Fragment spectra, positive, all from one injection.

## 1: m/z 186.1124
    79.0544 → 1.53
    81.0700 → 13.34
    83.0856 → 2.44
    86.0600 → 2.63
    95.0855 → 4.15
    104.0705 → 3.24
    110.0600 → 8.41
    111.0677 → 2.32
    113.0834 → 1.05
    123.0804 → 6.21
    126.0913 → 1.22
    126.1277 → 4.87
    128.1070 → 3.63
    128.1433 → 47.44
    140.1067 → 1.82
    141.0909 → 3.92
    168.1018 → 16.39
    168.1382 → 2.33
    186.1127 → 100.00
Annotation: The ion is C9H16NO3+. (p = 0.99). It comes off at 0.7 min.
Peak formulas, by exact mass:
81.0700: C6H9+ loss of C3H7NO3
83.0856: C6H11+ loss of C3H5NO3
86.0600: C4H8NO+ loss of C5H8O2
95.0855: C7H11+ loss of C2H5NO3
104.0705: C4H10NO2+ loss of C5H6O
110.0600: C6H8NO+ loss of C3H8O2
128.1070: C7H14NO+ loss of C2H2O2
141.0909: C8H13O2+ loss of CH3NO
168.1018: C9H14NO2+ loss of H2O
186.1127: precursor

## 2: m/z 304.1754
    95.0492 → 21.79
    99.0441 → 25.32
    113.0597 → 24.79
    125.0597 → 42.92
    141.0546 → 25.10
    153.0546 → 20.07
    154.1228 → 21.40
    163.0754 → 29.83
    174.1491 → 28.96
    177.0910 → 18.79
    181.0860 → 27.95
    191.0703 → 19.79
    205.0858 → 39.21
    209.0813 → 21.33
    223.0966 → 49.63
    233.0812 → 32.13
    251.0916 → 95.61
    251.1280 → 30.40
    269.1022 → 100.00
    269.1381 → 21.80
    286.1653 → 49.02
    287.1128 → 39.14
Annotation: Ion formula probably C14H26NO6+. (p = 0.67). It comes off at 0.7 min.
Peak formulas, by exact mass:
95.0492: C6H7O+
99.0441: C5H7O2+
113.0597: C6H9O2+ loss of C8H17NO4
141.0546: C7H9O3+ loss of C7H17NO3
153.0546: C8H9O3+ loss of C6H17NO3
154.1228: C9H16NO+ loss of C5H10O5
163.0754: C10H11O2+ loss of C4H15NO4
174.1491: C9H20NO2+ loss of C5H6O4
177.0910: C11H13O2+ loss of C3H13NO4
191.0703: C11H11O3+ loss of C3H15NO3
205.0858: C12H13O3+ loss of C2H13NO3
209.0813: C11H13O4+ loss of C3H13NO2
223.0966: C12H15O4+ loss of C2H11NO2
251.1280: C14H19O4+ loss of 2 H2O + NH3
269.1381: C14H21O5+ loss of H2O + NH3
286.1653: C14H24NO5+ loss of H2O

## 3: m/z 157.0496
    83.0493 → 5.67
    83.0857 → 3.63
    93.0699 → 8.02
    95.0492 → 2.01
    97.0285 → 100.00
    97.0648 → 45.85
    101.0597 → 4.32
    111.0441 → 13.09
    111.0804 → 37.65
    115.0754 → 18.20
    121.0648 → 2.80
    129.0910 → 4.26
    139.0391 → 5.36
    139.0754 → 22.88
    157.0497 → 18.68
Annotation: Ion C7H9O4+, likely [M+H]+ of C7H8O4; structure open. (p = 0.85). It comes off at 1.4 min.
Peak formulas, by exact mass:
83.0493: C5H7O+ loss of C2H2O3
97.0285: C5H5O2+ loss of C2H4O2
101.0597: C5H9O2+ loss of C2O2
111.0441: C6H7O2+ loss of CH2O2
139.0391: C7H7O3+ loss of H2O
157.0497: precursor

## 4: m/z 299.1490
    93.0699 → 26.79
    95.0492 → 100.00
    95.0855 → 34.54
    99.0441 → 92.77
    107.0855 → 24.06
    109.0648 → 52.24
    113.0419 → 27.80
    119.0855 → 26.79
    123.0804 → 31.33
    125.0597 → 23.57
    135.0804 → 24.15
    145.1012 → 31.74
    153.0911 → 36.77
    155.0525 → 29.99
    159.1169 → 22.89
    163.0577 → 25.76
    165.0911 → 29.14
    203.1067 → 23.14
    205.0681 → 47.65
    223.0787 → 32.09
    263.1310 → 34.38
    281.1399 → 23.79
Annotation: Ion C15H23O6+, likely [M+H]+ of C15H22O6; structure open. (p = 0.79). It comes off at 4.0 min.
Peak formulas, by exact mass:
93.0699: C7H9+
95.0492: C6H7O+
95.0855: C7H11+
99.0441: C5H7O2+
107.0855: C8H11+ loss of C7H12O6
109.0648: C7H9O+ loss of C8H14O5
119.0855: C9H11+ loss of C6H12O6
159.1169: C12H15+ loss of C3H8O6
203.1067: C13H15O2+ loss of C2H8O4

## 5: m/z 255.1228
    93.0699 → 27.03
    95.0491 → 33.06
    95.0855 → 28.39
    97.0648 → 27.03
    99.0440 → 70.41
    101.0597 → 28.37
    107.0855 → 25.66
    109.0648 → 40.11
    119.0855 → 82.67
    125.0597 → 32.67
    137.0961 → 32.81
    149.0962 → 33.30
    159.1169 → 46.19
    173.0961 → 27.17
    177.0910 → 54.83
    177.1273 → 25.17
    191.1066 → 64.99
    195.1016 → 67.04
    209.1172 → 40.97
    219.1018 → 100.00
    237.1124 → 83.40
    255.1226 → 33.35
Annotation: The ion is C13H19O5+. This scan alone may not settle the call. (p = 0.97). It comes off at 4.9 min.
Peak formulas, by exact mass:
93.0699: C7H9+ loss of C6H10O5
95.0491: C6H7O+ loss of C7H12O4
95.0855: C7H11+ loss of C6H8O5
97.0648: C6H9O+ loss of C7H10O4
99.0440: C5H7O2+ loss of C8H12O3
101.0597: C5H9O2+ loss of C8H10O3
107.0855: C8H11+ loss of C5H8O5
109.0648: C7H9O+ loss of C6H10O4
119.0855: C9H11+ loss of C4H8O5
159.1169: C12H15+ loss of CH4O5
173.0961: C12H13O+ loss of CH6O4
177.0910: C11H13O2+ loss of C2H6O3
177.1273: C12H17O+ loss of CH2O4
191.1066: C12H15O2+ loss of CH2O2 + H2O
195.1016: C11H15O3+ loss of C2H4O2
209.1172: C12H17O3+ loss of CH2O2
219.1018: C13H15O3+ loss of 2 H2O
237.1124: C13H17O4+ loss of H2O
255.1226: precursor

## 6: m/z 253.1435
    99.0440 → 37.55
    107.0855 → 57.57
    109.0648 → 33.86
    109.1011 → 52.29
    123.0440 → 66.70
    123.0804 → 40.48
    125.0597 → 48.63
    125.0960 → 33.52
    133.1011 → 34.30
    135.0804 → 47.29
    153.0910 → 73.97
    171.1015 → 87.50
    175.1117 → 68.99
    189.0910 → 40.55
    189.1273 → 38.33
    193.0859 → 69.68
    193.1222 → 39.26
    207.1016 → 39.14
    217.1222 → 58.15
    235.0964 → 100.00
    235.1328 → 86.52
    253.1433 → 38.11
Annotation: The ion is C14H21O4+. (p = 1.00). It comes off at 5.3 min.
Peak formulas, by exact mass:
99.0440: C5H7O2+ loss of C9H14O2
107.0855: C8H11+ loss of C6H10O4
109.0648: C7H9O+ loss of C7H12O3
109.1011: C8H13+ loss of C6H8O4
123.0440: C7H7O2+ loss of C7H14O2
171.1015: C9H15O3+ loss of C5H6O
175.1117: C12H15O+ loss of C2H6O3
189.0910: C12H13O2+ loss of C2H8O2
189.1273: C13H17O+ loss of CH2O2 + H2O
193.0859: C11H13O3+ loss of C3H8O
193.1222: C12H17O2+ loss of C2H4O2
207.1016: C12H15O3+ loss of C2H6O
217.1222: C14H17O2+ loss of 2 H2O
235.1328: C14H19O3+ loss of H2O
253.1433: precursor

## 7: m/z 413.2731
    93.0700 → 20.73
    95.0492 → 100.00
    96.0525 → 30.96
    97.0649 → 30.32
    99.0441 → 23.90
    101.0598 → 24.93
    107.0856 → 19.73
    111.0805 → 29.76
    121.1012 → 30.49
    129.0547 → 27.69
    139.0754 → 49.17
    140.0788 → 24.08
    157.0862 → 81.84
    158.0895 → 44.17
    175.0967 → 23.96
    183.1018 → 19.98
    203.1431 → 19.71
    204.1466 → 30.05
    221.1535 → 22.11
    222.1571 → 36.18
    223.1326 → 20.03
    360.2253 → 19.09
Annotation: Ion C22H38NO6+, likely [M+NH4]+ of C22H34O6; structure open. What was isolated is the M+1 isotope of that ion. (p = 0.88). It comes off at 9.3 min.

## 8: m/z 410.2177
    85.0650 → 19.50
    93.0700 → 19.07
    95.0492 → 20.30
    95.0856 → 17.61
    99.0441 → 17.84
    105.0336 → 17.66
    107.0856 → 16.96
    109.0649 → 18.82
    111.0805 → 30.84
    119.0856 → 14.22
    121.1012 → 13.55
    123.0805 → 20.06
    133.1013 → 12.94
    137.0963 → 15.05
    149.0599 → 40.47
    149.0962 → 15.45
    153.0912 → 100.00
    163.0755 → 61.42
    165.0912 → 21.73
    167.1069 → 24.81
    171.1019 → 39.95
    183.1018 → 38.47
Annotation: Ion C21H32NO7+, likely [M+NH4]+ of C21H28O7; structure open. (p = 0.72). It comes off at 9.7 min.
Peak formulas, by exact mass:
85.0650: C5H9O+
93.0700: C7H9+
95.0492: C6H7O+
95.0856: C7H11+
99.0441: C5H7O2+
105.0336: C7H5O+
107.0856: C8H11+
109.0649: C7H9O+
111.0805: C7H11O+
119.0856: C9H11+
149.0599: C9H9O2+
163.0755: C10H11O2+
171.1019: C9H15O3+
183.1018: C10H15O3+

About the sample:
Source given for the study: environmental samples
Mass spectrometer: Q Exactive
Study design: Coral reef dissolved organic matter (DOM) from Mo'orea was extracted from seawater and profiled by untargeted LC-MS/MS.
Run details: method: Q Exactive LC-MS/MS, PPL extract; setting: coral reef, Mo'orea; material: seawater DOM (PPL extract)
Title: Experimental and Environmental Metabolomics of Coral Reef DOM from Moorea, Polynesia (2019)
